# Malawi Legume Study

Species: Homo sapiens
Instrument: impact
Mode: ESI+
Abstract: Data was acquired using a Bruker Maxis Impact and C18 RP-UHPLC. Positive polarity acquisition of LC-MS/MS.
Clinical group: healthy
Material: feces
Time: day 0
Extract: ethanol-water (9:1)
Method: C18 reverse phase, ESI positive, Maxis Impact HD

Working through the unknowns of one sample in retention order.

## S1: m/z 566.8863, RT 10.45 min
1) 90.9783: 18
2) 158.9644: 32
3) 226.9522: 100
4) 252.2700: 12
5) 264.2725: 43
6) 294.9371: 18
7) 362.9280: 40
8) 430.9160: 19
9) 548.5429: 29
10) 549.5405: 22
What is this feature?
Likely inorganic or metal-containing ion. (p = 0.65)

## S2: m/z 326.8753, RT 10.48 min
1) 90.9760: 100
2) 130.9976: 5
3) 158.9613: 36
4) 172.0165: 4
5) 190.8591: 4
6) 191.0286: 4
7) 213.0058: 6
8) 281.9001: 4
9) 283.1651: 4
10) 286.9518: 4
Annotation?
Probably not a sample metabolite as such: salt cluster ion, C2H6O6Cl2Na4K+. (p = 0.97)

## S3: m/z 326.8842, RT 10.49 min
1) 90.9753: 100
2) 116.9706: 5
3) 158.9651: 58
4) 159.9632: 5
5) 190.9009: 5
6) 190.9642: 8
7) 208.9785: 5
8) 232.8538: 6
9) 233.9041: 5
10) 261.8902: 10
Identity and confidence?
Likely inorganic or metal-containing ion. (p = 0.80)

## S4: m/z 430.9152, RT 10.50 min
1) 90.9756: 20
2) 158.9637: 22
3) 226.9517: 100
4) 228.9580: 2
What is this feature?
Likely inorganic or metal-containing ion. (p = 0.80)
